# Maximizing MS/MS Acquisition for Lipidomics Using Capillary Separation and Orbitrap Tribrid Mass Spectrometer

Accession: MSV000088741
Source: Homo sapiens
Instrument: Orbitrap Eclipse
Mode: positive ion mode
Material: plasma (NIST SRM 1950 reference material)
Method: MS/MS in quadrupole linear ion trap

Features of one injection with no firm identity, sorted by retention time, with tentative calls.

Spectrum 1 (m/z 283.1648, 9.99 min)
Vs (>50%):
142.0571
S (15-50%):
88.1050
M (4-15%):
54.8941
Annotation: Tentative composition C14H23N2O4+. This scan alone may not settle the call. Some main peaks are unassigned, so the spectrum may be mixed.

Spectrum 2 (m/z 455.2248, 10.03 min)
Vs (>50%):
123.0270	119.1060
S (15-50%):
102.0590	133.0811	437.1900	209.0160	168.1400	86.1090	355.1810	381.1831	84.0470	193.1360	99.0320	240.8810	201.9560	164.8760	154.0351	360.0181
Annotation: No confident match or formula.

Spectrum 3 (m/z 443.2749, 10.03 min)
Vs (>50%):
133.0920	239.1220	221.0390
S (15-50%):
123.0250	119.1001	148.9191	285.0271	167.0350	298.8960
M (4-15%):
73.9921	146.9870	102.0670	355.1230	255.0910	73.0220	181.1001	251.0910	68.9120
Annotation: No confident match or formula.

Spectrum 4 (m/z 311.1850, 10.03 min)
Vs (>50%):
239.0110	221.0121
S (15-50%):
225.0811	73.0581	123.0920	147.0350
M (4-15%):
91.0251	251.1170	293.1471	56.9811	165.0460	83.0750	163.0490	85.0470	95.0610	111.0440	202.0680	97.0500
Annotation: Unknown.

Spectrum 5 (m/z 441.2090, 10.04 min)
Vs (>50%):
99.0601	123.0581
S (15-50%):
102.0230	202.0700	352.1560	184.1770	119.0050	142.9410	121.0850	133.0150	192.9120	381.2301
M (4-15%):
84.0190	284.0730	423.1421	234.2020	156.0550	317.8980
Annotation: Not annotated.

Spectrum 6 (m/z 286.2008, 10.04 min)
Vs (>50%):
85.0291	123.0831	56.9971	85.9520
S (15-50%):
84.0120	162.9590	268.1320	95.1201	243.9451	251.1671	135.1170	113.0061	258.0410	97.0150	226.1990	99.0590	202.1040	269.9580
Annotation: No annotation.

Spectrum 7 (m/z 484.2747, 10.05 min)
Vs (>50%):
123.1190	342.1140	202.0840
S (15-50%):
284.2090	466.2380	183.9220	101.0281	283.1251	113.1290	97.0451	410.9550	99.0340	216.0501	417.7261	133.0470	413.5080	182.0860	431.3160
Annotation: Unassigned.

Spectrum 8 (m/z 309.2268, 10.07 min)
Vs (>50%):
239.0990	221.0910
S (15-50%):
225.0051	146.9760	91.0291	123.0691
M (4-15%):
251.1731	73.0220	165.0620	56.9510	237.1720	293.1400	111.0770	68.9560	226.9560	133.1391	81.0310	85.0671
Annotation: Not annotated.
